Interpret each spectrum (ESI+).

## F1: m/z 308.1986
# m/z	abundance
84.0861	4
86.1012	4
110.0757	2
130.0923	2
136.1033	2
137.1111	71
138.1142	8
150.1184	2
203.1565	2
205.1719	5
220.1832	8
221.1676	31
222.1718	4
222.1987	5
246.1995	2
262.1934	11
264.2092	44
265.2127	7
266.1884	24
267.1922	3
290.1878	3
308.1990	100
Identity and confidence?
C16H26N3O3+; most likely C16H25N3O3 as [M+H]+. No structure assigned. This scan alone may not settle the call. Confidence 0.79. Observed at 152 s.
Peak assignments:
m/z 205.1719 C13H21N2+
m/z 220.1832 C13H22N3+ (loss of C3H4O3)
m/z 221.1676 C13H21N2O+ (loss of C3H5NO2)
m/z 222.1987 C13H24N3+ (loss of C3H2O3)
m/z 262.1934 C15H24N3O+ (loss of CH2O2)
m/z 264.2092 C15H26N3O+ (loss of CO2)
m/z 266.1884 C14H24N3O2+ (loss of C2H2O)
m/z 308.1990 C16H26N3O3+ precursor

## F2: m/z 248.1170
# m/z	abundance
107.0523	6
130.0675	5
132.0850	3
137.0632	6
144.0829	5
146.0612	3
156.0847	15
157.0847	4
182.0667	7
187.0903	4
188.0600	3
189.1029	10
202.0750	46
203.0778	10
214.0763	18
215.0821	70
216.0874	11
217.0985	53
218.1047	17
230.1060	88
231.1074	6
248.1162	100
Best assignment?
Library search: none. Formula: undetermined. Observed at 152 s.

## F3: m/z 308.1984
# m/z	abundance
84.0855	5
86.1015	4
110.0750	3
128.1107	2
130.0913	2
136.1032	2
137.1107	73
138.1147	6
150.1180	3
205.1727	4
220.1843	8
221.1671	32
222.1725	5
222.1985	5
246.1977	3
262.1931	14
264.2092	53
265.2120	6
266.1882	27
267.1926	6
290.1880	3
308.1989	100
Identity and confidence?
C16H26N3O3+; most likely C16H25N3O3 as [M+H]+. No structure assigned. This scan alone may not settle the call. Confidence 0.81. Observed at 153 s.
Peak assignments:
m/z 205.1727 C13H21N2+
m/z 221.1671 C13H21N2O+ (loss of C3H5NO2)
m/z 222.1985 C13H24N3+ (loss of C3H2O3)
m/z 262.1931 C15H24N3O+ (loss of CH2O2)
m/z 264.2092 C15H26N3O+ (loss of CO2)
m/z 266.1882 C14H24N3O2+ (loss of C2H2O)
m/z 290.1880 C16H24N3O2+ (loss of H2O)
m/z 308.1989 C16H26N3O3+ precursor

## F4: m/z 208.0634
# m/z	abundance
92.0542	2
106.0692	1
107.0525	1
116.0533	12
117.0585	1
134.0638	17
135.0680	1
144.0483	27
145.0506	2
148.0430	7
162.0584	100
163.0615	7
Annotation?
C7H14NO4S+; most likely C7H13NO4S as [M+H]+. No structure assigned. Observed at 158 s.

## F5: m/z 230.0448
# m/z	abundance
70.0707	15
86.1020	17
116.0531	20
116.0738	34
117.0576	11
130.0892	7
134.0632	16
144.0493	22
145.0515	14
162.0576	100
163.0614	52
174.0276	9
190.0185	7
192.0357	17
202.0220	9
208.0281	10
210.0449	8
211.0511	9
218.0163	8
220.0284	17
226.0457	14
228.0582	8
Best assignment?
Tentative composition C7H13NNaO4S+. This ion alone may not settle the call. Observed at 160 s.

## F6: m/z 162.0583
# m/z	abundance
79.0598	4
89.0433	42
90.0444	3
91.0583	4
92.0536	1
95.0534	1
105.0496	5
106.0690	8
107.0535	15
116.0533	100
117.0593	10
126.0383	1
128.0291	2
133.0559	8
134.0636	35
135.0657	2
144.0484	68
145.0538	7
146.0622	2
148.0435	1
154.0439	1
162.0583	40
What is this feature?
Tentative composition C6H12NO2S+. This scan alone may not settle the call. Confidence 0.90. Observed at 160 s.
Peak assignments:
m/z 89.0433 C4H9S+ (loss of C2H3NO2)
m/z 91.0583 C4H11S+ (loss of C2HNO2)
m/z 106.0690 C4H12NS+ (loss of C2O2)
m/z 107.0535 C4H11OS+ (loss of C2HNO)
m/z 116.0533 C5H10NS+ (loss of CH2O2)
m/z 134.0636 C5H12NOS+ (loss of CO)
m/z 144.0484 C6H10NOS+ (loss of H2O)
m/z 162.0583 C6H12NO2S+ precursor

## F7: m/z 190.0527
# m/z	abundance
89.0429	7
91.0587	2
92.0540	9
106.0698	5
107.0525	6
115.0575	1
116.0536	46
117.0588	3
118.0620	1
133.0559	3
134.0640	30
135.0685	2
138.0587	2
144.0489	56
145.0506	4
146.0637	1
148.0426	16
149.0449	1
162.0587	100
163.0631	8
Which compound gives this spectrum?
Likely metal adduct ion. Confidence 0.68. Observed at 160 s.

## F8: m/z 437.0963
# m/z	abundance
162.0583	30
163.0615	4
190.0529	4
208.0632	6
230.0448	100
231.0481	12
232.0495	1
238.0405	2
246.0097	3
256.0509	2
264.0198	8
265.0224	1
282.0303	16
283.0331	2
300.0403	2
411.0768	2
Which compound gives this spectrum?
Tentative composition C20H18N2NaO8+. Confidence 0.87. Observed at 162 s.
Peak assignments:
m/z 190.0529 C10H8NO3+
m/z 208.0632 C10H10NO4+
m/z 230.0448 C10H9NNaO4+

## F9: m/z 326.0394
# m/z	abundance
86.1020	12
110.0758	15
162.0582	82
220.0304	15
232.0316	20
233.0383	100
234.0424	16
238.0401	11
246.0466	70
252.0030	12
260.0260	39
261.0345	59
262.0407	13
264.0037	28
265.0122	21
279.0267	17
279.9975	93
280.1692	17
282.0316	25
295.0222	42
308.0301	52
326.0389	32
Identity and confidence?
Likely Urothion, CSc1c(C(O)CO)sc2nc3nc(N)[nH]c(=O)c3nc12 (C11H11N5O3S2, [M+H]+). Confidence 0.79. Observed at 166 s.
Peak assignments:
m/z 220.0304 C8H6N5OS+
m/z 232.0316 C9H6N5OS+ (loss of C2H6O2S)
m/z 238.0401 C8H8N5O2S+ (loss of C3H4OS)
m/z 246.0466 C10H8N5OS+ (loss of CH4O2S)
m/z 252.0030 C8H6N5OS2+ (loss of C3H6O2)
m/z 260.0260 C10H6N5O2S+ (loss of CH6OS)
m/z 264.0037 C9H6N5OS2+ (loss of C2H6O2)
m/z 279.9975 C9H6N5O2S2+ (loss of C2H6O)
m/z 308.0301 C11H10N5O2S2+ (loss of H2O)
m/z 326.0389 C11H12N5O3S2+ precursor
Candidates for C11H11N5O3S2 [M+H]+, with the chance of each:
Urothion, CSc1c(C(O)CO)sc2nc3nc(N)[nH]c(=O)c3nc12, p=0.79
other, p=0.21

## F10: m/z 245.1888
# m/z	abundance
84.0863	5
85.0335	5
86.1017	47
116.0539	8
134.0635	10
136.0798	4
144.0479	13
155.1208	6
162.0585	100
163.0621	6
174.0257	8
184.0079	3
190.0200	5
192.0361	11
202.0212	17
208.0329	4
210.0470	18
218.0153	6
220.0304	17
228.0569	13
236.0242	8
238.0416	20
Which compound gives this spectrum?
Tentative composition C12H25N2O3+. This scan alone may not settle the call. Much of the strong signal is not assigned to this ion. Observed at 168 s.

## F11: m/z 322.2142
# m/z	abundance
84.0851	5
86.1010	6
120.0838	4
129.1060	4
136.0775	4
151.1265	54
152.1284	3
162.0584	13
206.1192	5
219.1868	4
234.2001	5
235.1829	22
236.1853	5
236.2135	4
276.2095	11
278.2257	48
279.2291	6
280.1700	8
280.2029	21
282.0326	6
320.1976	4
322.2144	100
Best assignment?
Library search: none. Formula: undetermined. Losses from the precursor: C3H6 to 280.1700, CO2 to 278.2257, CH2O2 to 276.2095. Observed at 169 s.

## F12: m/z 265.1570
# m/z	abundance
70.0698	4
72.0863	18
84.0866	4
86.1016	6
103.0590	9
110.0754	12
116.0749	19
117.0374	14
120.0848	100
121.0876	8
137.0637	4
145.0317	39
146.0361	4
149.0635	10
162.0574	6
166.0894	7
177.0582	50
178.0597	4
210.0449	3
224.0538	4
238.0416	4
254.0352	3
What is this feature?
C14H21N2O3+; most likely C14H20N2O3 as [M+H]+. No structure assigned. Much of the strong signal is not assigned to this ion. Observed at 171 s.

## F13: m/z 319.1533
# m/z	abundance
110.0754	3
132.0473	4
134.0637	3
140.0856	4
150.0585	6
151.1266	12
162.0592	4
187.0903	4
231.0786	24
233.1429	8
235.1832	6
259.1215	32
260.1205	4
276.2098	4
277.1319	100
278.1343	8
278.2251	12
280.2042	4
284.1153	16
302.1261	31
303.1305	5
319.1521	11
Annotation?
Tentative composition C14H19N6O3+. This scan alone may not settle the call. Confidence 0.75. Observed at 171 s.
Peak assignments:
m/z 231.0786 C12H11N2O3+ (loss of C2H8N4)
m/z 233.1429 C12H17N4O+ (loss of C2H2N2O2)
m/z 259.1215 C13H15N4O2+ (loss of CH4N2O)
m/z 277.1319 C13H17N4O3+ (loss of CH2N2)
m/z 284.1153 C14H14N5O2+ (loss of H2O + NH3)
m/z 302.1261 C14H16N5O3+ (loss of NH3)
m/z 319.1521 C14H19N6O3+ precursor

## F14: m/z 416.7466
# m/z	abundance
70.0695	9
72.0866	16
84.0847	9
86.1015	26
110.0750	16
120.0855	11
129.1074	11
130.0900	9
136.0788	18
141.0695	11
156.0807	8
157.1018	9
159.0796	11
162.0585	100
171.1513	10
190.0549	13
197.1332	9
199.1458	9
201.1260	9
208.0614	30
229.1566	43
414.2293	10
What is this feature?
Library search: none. Formula: undetermined. Observed at 172 s.

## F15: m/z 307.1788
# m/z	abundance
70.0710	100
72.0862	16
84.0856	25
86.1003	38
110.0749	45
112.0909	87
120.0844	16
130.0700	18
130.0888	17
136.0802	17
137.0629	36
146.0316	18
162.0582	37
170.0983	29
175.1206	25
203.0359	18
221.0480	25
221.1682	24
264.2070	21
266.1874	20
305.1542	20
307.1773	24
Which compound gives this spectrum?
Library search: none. Formula: undetermined. Observed at 175 s.

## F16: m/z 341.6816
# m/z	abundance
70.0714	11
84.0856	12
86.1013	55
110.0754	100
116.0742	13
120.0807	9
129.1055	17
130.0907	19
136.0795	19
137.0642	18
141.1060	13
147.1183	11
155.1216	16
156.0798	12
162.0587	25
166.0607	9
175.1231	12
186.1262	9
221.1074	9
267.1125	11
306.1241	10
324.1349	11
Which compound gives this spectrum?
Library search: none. Formula: undetermined. Observed at 175 s.

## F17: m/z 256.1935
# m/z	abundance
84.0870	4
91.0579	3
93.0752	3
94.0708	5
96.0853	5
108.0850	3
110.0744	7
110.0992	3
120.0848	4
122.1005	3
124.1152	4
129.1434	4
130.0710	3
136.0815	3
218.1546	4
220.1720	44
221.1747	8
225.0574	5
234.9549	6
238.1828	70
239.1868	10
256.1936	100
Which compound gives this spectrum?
C14H26NO3+; most likely C14H25NO3 as [M+H]+. No structure assigned. This scan alone may not settle the call. Confidence 0.84. Observed at 180 s.
Peak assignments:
m/z 220.1720 C14H22NO+ (loss of 2 H2O)
m/z 238.1828 C14H24NO2+ (loss of H2O)
m/z 256.1936 C14H26NO3+ precursor

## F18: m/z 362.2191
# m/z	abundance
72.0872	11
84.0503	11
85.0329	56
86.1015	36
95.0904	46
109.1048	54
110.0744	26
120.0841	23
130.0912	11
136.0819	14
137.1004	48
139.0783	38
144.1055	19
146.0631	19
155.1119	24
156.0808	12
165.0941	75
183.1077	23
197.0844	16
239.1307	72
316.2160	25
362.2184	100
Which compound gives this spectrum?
Tentative composition C17H32NO7+. This scan alone may not settle the call. Much of the strong signal is not assigned to this ion. Observed at 181 s.

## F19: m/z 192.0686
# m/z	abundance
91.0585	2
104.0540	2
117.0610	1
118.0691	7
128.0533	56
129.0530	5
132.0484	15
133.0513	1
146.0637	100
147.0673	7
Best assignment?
Tentatively N-acetyl-dl-methionine, CSCCC(NC(C)=O)C(=O)O (C7H13NO3S, [M+H]+). Likely class: Carboxylic acids and derivatives. Confidence 0.52. Observed at 182 s.
Peak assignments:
m/z 118.0691 C5H12NS+ (loss of C2H2O3)
m/z 128.0533 C6H10NS+ (loss of CH2O2 + H2O)
m/z 132.0484 C5H10NOS+ (loss of C2H4O2)
m/z 146.0637 C6H12NOS+ (loss of CH2O2)
Candidates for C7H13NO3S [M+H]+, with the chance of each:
N-acetyl-dl-methionine, CSCCC(NC(C)=O)C(=O)O, p=0.52
CC(=O)CNC(CCS)C(=O)O, p=0.05
other, p=0.43

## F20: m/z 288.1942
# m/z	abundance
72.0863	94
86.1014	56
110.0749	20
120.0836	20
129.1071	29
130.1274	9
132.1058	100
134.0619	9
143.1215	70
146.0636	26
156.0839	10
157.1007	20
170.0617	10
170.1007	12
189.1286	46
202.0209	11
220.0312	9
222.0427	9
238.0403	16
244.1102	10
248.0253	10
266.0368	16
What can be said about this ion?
Tentative composition C13H26N3O4+. This scan alone may not settle the call. Much of the strong signal is not assigned to this ion. Observed at 183 s.

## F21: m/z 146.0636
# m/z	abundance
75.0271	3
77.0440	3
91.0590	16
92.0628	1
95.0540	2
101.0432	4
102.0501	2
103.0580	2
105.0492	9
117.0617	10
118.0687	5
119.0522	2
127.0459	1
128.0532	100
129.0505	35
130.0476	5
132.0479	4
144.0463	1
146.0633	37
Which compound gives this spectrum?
C6H12NOS+; most likely C6H11NOS as [M+H]+. No structure assigned. This scan alone may not settle the call. Confidence 0.82. Observed at 183 s.
Peak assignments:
m/z 91.0590 C4H11S+ (loss of C2HNO)
m/z 101.0432 C5H9S+ (loss of CH3NO)
m/z 118.0687 C5H12NS+ (loss of CO)
m/z 128.0532 C6H10NS+ (loss of H2O)
m/z 146.0633 C6H12NOS+ precursor

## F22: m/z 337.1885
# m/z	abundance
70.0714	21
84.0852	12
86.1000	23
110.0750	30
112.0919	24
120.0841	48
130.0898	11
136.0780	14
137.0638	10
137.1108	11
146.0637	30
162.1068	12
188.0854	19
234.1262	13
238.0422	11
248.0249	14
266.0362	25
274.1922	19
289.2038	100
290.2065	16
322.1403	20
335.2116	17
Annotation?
Reads as calcium adduct ion (CaC18H33OS+). Confidence 0.52. Observed at 184 s.

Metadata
Organism: Mus musculus
Instrument: impact
Run details: infection phase: post; treatment: Trypanosoma cruzi infection (CL+Luc); method: LC-MS C18 positive ESI, maXis Impact; material: feces; latitude and longitude as deposited: 32.84 N, 117.26 W; extract: 50% methanol; health: Chagas disease (infected); time: day 49 post-infection
Accession: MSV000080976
